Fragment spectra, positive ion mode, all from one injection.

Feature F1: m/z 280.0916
280.092(100) <C8H20NNaO6P+ precursor>|245.972(2)|245.948(1)|222.027(5)|221.019(36) <C5H11NaO6P+ (C3H9N lost)>|220.984(2)|219.052(1)|212.882(1)|207.991(2)|203.054(4)|
195.977(1)|174.037(2)|165.985(1)|163.974(1)|163.113(2)|162.114(3)|160.919(1)|154.058(11)|154.015(2)|148.055(3)|
148.005(2)|146.982(1)|136.049(8)|132.076(7)|112.894(4)|106.051(2)|104.107(14) <C5H14NO+ choline>|98.920(2)
Assignment: Likely Glycero-3-phosphocholine, C[N+](C)(C)CCOP(=O)([O-])OCC(O)CO (C8H20NO6P, [M+Na]+). Retention time: 0.3 min.
Possible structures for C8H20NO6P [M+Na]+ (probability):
- Glycero-3-phosphocholine, C[N+](C)(C)CCOP(=O)([O-])OCC(O)CO, p=0.78
- beta-glycerylphosphocholine, C[N+](C)(C)CCOP(=O)([O-])OC(CO)CO, p=0.12
- none of these, p=0.10

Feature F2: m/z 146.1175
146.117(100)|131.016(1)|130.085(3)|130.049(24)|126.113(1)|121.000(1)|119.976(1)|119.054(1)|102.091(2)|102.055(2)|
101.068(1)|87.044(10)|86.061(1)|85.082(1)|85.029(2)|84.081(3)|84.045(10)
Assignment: Composition C7H16NO2+; not identified further. This scan alone may not settle the call. Retention time: 0.3 min.

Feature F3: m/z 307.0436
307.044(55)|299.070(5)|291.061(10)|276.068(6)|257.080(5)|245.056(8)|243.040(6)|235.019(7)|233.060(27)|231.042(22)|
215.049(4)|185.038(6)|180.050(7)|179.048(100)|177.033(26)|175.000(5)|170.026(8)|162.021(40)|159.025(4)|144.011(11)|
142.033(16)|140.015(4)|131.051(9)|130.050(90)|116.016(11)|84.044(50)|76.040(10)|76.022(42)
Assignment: Composition C10H12KN4O5+; not identified further. Another ion of the same compound would help confirm this. Retention time: 0.3 min.

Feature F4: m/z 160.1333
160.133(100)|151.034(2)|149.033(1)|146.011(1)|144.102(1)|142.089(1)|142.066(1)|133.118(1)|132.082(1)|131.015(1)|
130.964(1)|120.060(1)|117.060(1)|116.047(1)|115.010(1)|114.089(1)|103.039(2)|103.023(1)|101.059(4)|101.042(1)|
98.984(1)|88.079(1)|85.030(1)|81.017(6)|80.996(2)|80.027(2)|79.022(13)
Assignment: Tentative composition C8H18NO2+. Retention time: 0.3 min.

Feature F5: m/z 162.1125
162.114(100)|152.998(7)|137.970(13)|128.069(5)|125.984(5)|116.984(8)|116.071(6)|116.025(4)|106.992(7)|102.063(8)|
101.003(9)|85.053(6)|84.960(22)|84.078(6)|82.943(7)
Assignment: Precursor loses C2H6O to 116.071. Fragments with one fitting formula: 116.071 C5H10NO2+. Retention time: 0.5 min.

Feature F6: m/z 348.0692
348.068(79) <C10H15N5O7P+ precursor>|312.976(3)|308.098(4)|307.080(17)|304.967(3)|286.984(4)|270.078(3)|268.104(7) <C10H14N5O4+ (HPO3 lost)>|252.991(4)|198.986(3)|
196.062(3)|172.115(4)|170.045(4)|168.990(3)|163.104(3)|154.053(3)|138.047(3)|137.066(15)|137.045(38)|136.062(100)|
136.036(3)|132.103(4)|131.994(5)|130.054(4)|121.052(4)|120.953(3)|109.943(5)|97.026(5)
Assignment: [M+H]+ of C10H14N5O7P; a weak lead is adenosine 5'-monophosphate, Nc1ncnc2c1ncn2C1OC(COP(=O)(O)O)C(O)C1O or something close to it. Likely class: Purine nucleotides. Retention time: 0.5 min.
Possible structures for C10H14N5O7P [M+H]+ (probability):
- adenosine 5'-monophosphate, Nc1ncnc2c1ncn2C1OC(COP(=O)(O)O)C(O)C1O, p=0.19
- 2'-Adenylic acid, Nc1ncnc2c1ncn2C1OC(CO)C(O)C1OP(=O)(O)O, p=0.09
- N=c1ncn(C2OC(COP(=O)(O)O)C(O)C2O)c2nc[nH]c12, p=0.03
- 3'-AMP, Nc1ncnc2c1ncn2C1OC(CO)C(OP(=O)(O)O)C1O, p=0.03
- none of these, p=0.66

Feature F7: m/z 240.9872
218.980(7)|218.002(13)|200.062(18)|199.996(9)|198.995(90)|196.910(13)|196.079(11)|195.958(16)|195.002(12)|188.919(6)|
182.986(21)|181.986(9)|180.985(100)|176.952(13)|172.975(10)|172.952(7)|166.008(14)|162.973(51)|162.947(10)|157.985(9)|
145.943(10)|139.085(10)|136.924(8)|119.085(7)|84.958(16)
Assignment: Likely inorganic or metal-containing ion. This scan alone may not settle the call. Retention time: 0.5 min.

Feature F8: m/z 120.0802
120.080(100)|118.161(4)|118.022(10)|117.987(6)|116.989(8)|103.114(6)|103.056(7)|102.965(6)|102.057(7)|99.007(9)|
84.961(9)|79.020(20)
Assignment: Tentative composition C8H10N+. This scan alone may not settle the call. Retention time: 0.6 min.

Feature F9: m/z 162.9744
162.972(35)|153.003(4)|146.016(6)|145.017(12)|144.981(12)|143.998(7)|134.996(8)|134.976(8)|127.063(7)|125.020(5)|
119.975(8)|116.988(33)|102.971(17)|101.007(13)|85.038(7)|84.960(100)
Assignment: Likely inorganic or metal-containing ion. This scan alone may not settle the call. Retention time: 0.6 min.

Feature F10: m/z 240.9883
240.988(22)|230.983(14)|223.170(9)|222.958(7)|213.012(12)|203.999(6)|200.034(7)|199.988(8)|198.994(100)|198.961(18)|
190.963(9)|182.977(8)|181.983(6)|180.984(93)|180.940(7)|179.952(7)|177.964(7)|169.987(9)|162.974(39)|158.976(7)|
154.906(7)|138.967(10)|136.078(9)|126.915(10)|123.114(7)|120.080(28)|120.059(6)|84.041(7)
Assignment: Likely inorganic or metal-containing ion. This scan alone may not settle the call. Retention time: 1.0 min.

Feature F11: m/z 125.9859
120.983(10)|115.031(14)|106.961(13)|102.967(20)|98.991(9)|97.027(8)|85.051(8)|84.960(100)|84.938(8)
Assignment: Likely inorganic or metal-containing ion. Retention time: 1.2 min.

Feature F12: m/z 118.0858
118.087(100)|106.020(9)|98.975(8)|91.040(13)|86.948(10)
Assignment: Tentative composition C5H12NO2+. Retention time: 1.5 min.

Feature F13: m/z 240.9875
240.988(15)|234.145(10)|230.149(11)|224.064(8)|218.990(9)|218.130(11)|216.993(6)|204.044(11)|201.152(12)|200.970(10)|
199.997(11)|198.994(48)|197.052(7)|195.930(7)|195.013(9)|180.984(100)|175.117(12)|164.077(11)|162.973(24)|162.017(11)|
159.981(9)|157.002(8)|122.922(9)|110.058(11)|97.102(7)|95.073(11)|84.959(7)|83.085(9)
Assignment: Likely inorganic or metal-containing ion. This scan alone may not settle the call. Retention time: 1.6 min.

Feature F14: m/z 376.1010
376.105(47)|374.114(13)|373.965(5)|372.190(6)|361.103(5)|355.140(5)|347.150(7)|339.857(6)|336.727(7)|329.849(5)|
310.111(5)|300.958(6)|296.958(7)|250.097(6)|250.073(5)|231.073(5)|218.999(7)|214.927(6)|195.077(6)|189.020(6)|
183.097(9)|161.096(6)|137.065(35)|136.062(100) <C5H6N5+>|135.915(5)|134.981(5)|119.031(6)|97.029(11) <C5H5O2+>
Assignment: Tentative composition C12H19N5O7P+. Retention time: 1.7 min.
Possible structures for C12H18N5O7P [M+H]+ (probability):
- CCOP(=O)(O)OCC1OC(n2cnc3c(N)ncnc32)C(O)C1O, p=0.32
- COP(=O)(OC)OCC1OC(n2cnc3c(N)ncnc32)C(O)C1O, p=0.09
- none of these, p=0.59

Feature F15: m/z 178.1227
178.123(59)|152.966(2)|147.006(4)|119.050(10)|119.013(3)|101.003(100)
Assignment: Composition C11H16NO+; not identified further. This scan alone may not settle the call. Some main peaks are unassigned, so the spectrum may be mixed. Retention time: 1.7 min.

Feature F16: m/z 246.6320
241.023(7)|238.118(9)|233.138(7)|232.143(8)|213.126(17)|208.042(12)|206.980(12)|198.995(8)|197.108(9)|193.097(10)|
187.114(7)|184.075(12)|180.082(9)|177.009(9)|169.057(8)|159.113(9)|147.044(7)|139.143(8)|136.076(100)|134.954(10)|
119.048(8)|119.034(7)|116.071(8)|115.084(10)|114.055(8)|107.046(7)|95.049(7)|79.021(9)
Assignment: Not annotated. Retention time: 1.7 min.

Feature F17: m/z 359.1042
359.100(43) <C11H24N2O7PS+ precursor>|353.680(21)|334.107(12)|331.192(12)|320.366(10)|319.134(10)|294.068(10)|290.091(11)|279.038(11)|263.239(10)|
262.129(25)|261.127(100) <C11H21N2O3S+ (H3PO4 lost)>|261.081(13)|244.119(16)|243.119(20)|226.158(16)|222.997(12)|211.207(10)|185.059(10) <C4H13N2O4S+ (C7H11O3P lost)>|184.145(13)|
184.096(27) <C9H14NO3+ (C2H10NO4PS lost)>|155.080(10) <C7H11N2O2+>|142.091(14)|132.045(17)|126.025(10)|118.974(12)|114.033(11)|111.145(11)
Assignment: Likely formula C11H23N2O7PS ([M+H]+, ion C11H24N2O7PS+). Likely class: Organic phosphoric acids and derivatives. Retention time: 1.7 min.
Possible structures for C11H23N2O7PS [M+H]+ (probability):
- Phosphopantetheine, CC(C)(COP(=O)(O)O)C(O)C(=O)NCCC(=O)NCCS, p=0.47
- CC(C)(CO)C(OP(=O)(O)O)C(=O)NCCC(=O)NCCS, p=0.04
- 4'-Phosphopantetheine, CC(C)(COO[PH](=O)O)C(O)C(=O)NCCC(=O)NCCS, p=0.04
- none of these, p=0.45

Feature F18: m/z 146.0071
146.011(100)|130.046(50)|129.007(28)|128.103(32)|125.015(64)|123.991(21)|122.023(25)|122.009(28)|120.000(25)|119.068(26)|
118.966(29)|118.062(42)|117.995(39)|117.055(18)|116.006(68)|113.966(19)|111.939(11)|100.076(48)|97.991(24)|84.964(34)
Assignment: No annotation. Retention time: 1.8 min.

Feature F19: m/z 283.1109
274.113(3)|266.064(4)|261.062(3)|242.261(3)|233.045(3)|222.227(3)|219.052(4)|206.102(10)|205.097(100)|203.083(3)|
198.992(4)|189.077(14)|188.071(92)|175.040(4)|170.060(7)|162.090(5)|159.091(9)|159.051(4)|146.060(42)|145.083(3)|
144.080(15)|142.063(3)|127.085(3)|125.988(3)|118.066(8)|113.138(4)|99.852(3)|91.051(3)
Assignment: Fragments with one fitting formula: 159.091 C10H11N2+, 144.080 C10H10N+. Candidate ion formulas, none certain: C13H19N2O3S+ (score 0.44, explains 62%). Retention time: 1.8 min.

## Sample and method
Species: Mus musculus
Instrument: Bruker impact HD (Q-TOF)
Time: embryonic day 15.5
Title: Maternal and fetal metabolites during MIA (mosue) E15.5
